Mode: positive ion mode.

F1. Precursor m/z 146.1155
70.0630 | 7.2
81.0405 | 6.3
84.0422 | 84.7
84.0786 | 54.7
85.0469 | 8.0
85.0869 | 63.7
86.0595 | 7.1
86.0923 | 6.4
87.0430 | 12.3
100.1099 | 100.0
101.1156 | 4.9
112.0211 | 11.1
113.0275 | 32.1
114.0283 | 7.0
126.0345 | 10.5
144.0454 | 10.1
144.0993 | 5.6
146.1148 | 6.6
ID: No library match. Formula: undetermined. Precursor loses CH2O2 to 100.1099. Low-mass fragments fit 100.1099 C6H14N+, 87.0430 C4H7O2+, 86.0595 C4H8NO+. Observed at 0.3 min.

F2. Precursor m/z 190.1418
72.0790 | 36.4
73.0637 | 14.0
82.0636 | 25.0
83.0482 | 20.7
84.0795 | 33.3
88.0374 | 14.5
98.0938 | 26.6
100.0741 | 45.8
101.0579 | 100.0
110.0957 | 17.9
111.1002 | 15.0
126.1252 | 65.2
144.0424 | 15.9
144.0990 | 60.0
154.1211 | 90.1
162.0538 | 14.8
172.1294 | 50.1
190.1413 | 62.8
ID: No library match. Formula: undetermined. Precursor loses H2O to 172.1294, C2H6O to 144.0990, CH2O2 + H2O to 126.1252. Low-mass fragments fit 88.0374 C3H6NO2+, 84.0795 C5H10N+, 72.0790 C4H10N+. Often a marker: 84.0795 (lysine or pipecolate immonium); isomers are possible. Observed at 0.4 min.

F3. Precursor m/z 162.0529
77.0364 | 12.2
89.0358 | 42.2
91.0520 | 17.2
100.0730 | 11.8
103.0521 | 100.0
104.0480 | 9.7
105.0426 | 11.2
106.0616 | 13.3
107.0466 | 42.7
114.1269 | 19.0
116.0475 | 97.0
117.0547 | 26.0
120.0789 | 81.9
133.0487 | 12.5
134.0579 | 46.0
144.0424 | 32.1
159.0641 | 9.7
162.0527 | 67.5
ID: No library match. Formula: undetermined. Precursor loses H2O to 144.0424, CO to 134.0579, CH2O2 to 116.0475. Low-mass fragments fit 116.0475 C8H6N+, 104.0480 C7H6N+. Observed at 0.5 min.

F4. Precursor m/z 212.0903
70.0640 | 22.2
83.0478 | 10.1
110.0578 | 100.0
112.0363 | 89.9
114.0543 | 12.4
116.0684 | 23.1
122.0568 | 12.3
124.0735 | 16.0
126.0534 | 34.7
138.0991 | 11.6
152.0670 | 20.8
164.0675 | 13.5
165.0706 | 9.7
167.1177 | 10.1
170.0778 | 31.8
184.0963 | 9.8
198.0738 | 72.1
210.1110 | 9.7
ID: Tentative composition C10H14NO4+. This scan alone may not settle the call. Observed at 0.5 min.
Peak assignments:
- m/z 198.0738 C9H12NO4+ loss of CH2
- m/z 126.0534 C6H8NO2+ loss of C4H6O2
- m/z 124.0735 C7H10NO+ loss of C3H4O3
- m/z 116.0684 C5H10NO2+ loss of C5H4O2
- m/z 114.0543 C5H8NO2+ loss of C5H6O2
- m/z 110.0578 C6H8NO+
- m/z 83.0478 C5H7O+
- m/z 70.0640 C4H8N+

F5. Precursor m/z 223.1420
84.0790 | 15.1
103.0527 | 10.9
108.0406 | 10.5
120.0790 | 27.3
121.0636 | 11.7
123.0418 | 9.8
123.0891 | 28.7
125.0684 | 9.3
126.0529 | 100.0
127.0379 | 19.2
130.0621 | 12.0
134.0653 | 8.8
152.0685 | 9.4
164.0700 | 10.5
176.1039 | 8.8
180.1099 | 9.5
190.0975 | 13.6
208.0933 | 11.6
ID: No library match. Formula candidates: C12H19N2O2+ (55% of fragment height). Low-mass fragments fit 120.0790 C8H10N+, 103.0527 C8H7+, 84.0790 C5H10N+. Often a marker: 120.0790 (phenylalanine immonium), 84.0790 (lysine or pipecolate immonium); isomers are possible. Observed at 0.6 min.

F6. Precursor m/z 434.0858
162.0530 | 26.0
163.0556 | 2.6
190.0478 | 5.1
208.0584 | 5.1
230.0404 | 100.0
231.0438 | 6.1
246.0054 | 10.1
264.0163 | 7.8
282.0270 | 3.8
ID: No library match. Formula candidates: C15H20N3O10S+ (100% of fragment height). Observed at 1.6 min.

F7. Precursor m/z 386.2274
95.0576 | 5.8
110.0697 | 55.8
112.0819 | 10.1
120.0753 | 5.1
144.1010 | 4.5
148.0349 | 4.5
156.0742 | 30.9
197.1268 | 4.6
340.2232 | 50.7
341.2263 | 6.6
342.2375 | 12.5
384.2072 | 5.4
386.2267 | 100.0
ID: Tentative composition C18H32N3O6+. Likely class: Carboxylic acids and derivatives. Observed at 1.7 min.
Peak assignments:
- m/z 386.2267 precursor
- m/z 197.1268 C10H17N2O2+
- m/z 156.0742 C6H10N3O2+
- m/z 144.1010 C7H14NO2+
- m/z 120.0753 C3H10N3O2+
- m/z 110.0697 C5H8N3+

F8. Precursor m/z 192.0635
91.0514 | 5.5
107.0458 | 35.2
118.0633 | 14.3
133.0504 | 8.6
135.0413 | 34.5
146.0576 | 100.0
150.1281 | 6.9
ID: Tentative composition C10H10NO3+. This spectrum alone may not be enough to confirm it. Observed at 2.0 min.
Peak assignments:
- m/z 146.0576 C9H8NO+ loss of CH2O2
- m/z 118.0633 C8H8N+ loss of C2H2O3
Possible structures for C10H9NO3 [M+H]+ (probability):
- 5-hydroxyindole-3-acetic acid, O=C(O)Cc1c[nH]c2ccc(O)cc12 (34%)
- other (66%)

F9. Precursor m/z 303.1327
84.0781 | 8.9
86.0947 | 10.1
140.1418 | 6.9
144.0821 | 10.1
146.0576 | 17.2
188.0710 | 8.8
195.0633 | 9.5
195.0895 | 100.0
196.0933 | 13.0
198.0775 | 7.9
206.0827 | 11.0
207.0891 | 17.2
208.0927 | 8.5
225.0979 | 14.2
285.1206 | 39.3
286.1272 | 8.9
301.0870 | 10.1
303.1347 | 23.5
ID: Tentatively Aspergillspin B, OCC(O)C(O)CC(O)c1nccc2c1[nH]c1ccccc12 (C16H18N2O4, [M+H]+). Likely class: Harmala alkaloids. Observed at 2.4 min.
Peak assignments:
- m/z 285.1206 C16H17N2O3+ loss of H2O
- m/z 225.0979 C11H15NO4+•
- m/z 207.0891 C14H11N2+ loss of C2H8O4
- m/z 206.0827 C14H10N2+•
- m/z 195.0895 C13H11N2+
- m/z 195.0633 C10H11O4+
- m/z 146.0576 C9H8NO+
- m/z 86.0947 C5H12N+
Possible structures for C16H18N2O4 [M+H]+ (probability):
- Aspergillspin B, OCC(O)C(O)CC(O)c1nccc2c1[nH]c1ccccc12 (57%)
- other (43%)

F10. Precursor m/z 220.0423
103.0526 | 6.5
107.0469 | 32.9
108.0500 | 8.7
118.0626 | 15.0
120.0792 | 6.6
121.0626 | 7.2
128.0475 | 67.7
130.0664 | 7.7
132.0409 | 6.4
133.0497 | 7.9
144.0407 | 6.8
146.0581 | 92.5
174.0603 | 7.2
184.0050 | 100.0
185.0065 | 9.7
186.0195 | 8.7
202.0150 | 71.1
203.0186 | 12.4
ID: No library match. Formula: undetermined. Low-mass fragments fit 128.0475 C9H6N+, 103.0526 C8H7+. Observed at 2.5 min.

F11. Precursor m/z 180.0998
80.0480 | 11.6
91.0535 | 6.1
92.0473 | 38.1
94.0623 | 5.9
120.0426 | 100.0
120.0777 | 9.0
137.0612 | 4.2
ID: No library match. Formula: undetermined. Low-mass fragments fit 91.0535 C7H7+, 80.0480 C5H6N+. Observed at 2.6 min.

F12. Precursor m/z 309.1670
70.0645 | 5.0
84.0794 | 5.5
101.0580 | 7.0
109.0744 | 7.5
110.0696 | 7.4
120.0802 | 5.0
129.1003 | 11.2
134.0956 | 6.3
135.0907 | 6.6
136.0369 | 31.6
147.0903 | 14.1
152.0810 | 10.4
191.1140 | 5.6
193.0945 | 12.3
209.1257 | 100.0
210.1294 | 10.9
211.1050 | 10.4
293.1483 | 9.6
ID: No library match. Formula: undetermined. Low-mass fragments fit 134.0956 C9H12N+, 120.0802 C8H10N+, 110.0696 C5H8N3+, 109.0744 C6H9N2+, 84.0794 C5H10N+. Observed at 2.6 min.

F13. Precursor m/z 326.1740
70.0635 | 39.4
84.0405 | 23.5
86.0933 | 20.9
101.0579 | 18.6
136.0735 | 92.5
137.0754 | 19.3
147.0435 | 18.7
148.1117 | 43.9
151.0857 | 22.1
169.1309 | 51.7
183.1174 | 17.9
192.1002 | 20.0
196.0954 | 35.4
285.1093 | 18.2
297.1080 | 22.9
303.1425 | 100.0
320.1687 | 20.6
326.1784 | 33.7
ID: Likely formula C20H23NO3 ([M+H]+, ion C20H24NO3+). Observed at 2.6 min.

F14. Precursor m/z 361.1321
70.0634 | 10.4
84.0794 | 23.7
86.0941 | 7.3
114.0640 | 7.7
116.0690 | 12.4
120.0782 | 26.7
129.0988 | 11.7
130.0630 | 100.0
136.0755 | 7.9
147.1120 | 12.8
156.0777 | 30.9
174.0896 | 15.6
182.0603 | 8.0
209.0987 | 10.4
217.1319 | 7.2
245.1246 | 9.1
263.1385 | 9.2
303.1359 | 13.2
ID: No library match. Formula: undetermined. Low-mass fragments fit 130.0630 C9H8N+, 116.0690 C5H10NO2+, 114.0640 C4H8N3O+, 84.0794 C5H10N+, 70.0634 C4H8N+. Often a marker: 130.0630 (indole methylene), 84.0794 (lysine or pipecolate immonium); isomers are possible. Observed at 2.7 min.

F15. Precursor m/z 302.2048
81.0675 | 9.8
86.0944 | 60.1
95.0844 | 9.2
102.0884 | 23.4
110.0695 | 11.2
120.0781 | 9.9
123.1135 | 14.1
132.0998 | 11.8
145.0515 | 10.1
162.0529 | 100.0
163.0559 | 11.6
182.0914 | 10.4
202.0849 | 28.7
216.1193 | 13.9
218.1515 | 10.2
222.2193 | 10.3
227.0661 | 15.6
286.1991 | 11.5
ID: Likely formula C14H27N3O4 ([M+H]+, ion C14H28N3O4+). This scan alone may not settle the call. Observed at 3.0 min.
Peak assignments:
- m/z 216.1193 C10H18NO4+ loss of C4H10N2
- m/z 182.0914 C10H14O3+•
- m/z 162.0529 C9H8NO2+
- m/z 145.0515 C9H7NO+•
- m/z 132.0998 C6H14NO2+
- m/z 110.0695 C5H8N3+
- m/z 95.0844 C7H11+
- m/z 86.0944 C5H12N+

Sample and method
Organism: Mus musculus
MS platform: maXis
Sample metadata: material: feces; extract: 50% methanol; method: C18 reverse phase, positive ESI, Bruker maXis Impact; treatment: Salmonella infection; time: day 10; health: healthy; sex: female
Project: SEED - Mouse Fecal Samples
